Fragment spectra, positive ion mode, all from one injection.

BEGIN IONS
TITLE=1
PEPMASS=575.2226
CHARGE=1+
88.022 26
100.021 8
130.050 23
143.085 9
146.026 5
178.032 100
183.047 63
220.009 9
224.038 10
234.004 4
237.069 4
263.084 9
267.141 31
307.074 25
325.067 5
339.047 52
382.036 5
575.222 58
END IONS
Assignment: Low-mass fragments fit 143.085 C11H11+, 130.050 C5H8NO3+. Observed at 5.4 min.

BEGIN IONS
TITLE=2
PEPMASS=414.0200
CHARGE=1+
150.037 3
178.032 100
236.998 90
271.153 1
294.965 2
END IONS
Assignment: Candidate ion formulas, none certain: C15H10F2N3O7S+ (95% of fragment height). Observed at 5.4 min.

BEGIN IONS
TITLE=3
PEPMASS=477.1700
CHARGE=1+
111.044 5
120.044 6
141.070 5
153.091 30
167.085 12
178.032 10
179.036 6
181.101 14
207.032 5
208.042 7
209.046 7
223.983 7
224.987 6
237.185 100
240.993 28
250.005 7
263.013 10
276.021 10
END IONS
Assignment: Candidate ion formulas, none certain: C19H29N2O12+ (88% of fragment height). Low-mass fragments fit 111.044 C6H7O2+. Observed at 5.4 min.

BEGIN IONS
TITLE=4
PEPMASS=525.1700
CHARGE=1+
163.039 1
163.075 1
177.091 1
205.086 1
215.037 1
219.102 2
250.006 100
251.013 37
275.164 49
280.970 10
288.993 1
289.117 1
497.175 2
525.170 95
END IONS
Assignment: Candidate ion formulas, none certain: C18H34KN2O13+ (100% of fragment height). Observed at 5.5 min.

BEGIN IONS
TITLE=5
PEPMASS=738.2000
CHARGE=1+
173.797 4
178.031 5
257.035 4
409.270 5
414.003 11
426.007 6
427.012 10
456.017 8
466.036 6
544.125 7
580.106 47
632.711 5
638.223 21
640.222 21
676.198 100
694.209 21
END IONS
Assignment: Neutral losses: CO2 to 694.209, H3PO4 to 640.222. Observed at 5.6 min.

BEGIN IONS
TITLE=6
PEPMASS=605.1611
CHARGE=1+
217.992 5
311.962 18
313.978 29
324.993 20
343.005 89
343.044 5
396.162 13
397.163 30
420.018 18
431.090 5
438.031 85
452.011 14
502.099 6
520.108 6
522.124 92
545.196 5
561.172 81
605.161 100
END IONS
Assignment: Candidate ion formulas, none certain: C19H35N4O14P2+ (97% of fragment height). Neutral losses: CO2 to 561.172. Observed at 5.6 min.

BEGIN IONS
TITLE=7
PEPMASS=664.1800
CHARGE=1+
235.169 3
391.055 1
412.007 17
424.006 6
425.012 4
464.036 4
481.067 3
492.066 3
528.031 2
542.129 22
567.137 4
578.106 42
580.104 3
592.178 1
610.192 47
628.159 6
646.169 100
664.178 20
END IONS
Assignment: Neutral losses: H2O to 646.169. Observed at 5.6 min.

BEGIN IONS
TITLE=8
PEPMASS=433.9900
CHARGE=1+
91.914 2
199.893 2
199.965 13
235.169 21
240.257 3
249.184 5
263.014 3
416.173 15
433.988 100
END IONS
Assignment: Best ion formula, uncertain: C20H11Cl2N3NaOS+. This ion alone may not settle the call. Observed at 5.6 min.

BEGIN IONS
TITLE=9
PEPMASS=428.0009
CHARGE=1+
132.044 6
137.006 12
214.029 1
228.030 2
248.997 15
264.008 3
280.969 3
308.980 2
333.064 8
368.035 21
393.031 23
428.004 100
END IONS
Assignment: Candidate ion formulas, none certain: C20H12Cl2N3O2S+ (85% of fragment height). Observed at 5.7 min.

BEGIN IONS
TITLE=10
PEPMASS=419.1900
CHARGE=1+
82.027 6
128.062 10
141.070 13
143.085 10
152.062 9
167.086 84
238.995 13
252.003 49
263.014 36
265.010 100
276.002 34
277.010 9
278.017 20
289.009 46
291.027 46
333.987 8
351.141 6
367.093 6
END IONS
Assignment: Low-mass fragments fit 143.085 C11H11+, 141.070 C11H9+. Observed at 5.7 min.

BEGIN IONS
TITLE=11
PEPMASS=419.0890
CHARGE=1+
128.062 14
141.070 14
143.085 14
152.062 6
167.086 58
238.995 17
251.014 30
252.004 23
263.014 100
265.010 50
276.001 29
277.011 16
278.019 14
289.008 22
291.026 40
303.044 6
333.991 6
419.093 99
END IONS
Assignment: Low-mass fragments fit 143.085 C11H11+, 141.070 C11H9+. Observed at 5.7 min.

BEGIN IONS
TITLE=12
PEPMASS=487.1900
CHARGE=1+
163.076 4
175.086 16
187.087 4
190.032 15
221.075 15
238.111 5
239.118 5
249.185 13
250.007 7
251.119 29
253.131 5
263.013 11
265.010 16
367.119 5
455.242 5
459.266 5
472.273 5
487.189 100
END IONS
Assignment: Candidate ion formulas, none certain: C25H31N2O6S+ (85% of fragment height). Observed at 5.7 min.

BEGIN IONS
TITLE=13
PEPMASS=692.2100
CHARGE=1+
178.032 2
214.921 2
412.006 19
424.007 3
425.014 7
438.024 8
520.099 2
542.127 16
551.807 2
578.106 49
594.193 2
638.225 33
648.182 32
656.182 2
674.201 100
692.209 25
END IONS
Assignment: Candidate ion formulas, none certain: C34H39KNO12+ (89% of fragment height); C33H39ClNO13+ (89% of fragment height). Neutral losses: H2O to 674.201. Observed at 5.8 min.

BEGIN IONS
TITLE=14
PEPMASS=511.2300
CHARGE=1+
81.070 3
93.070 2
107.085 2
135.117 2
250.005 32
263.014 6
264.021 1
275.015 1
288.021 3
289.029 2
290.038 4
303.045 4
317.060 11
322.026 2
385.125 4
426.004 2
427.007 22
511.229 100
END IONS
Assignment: Low-mass fragments fit 135.117 C10H15+, 107.085 C8H11+, 93.070 C7H9+, 81.070 C6H9+. Observed at 5.8 min.

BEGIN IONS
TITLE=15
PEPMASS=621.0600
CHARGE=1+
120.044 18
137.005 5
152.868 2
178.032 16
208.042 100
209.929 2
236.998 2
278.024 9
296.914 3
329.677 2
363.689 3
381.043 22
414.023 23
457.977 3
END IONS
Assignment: Candidate ion formulas, none certain: C27H22N2NaO10S2+ (90% of fragment height). Observed at 5.8 min.

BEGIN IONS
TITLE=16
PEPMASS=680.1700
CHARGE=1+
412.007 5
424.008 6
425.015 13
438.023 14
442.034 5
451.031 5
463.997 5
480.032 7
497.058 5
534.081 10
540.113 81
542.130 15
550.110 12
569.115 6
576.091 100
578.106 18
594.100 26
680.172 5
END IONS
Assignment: Candidate ion formulas, none certain: C30H35NO15P+ (100% of fragment height). Observed at 5.9 min.

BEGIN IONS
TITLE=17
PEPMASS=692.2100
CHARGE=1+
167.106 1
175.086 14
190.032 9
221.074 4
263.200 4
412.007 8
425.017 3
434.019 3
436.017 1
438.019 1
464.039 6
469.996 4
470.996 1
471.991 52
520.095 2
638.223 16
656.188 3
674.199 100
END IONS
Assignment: Neutral losses: H2O to 674.199. Observed at 6.2 min.

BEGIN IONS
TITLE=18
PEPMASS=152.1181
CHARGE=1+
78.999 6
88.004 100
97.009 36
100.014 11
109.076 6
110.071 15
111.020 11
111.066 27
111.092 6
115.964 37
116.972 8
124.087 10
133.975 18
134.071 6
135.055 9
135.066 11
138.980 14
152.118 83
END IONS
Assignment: Best ion formula, uncertain: C8H14N3+. This spectrum alone may not be enough to confirm it. Some main peaks are unassigned, so the spectrum may be mixed. Observed at 7.7 min.

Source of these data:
Sample origin: Pseudomonas
Instrument: Q Exactive
Study: Fractions Pseudomonas
Keywords: Bioactivity guided fractionation
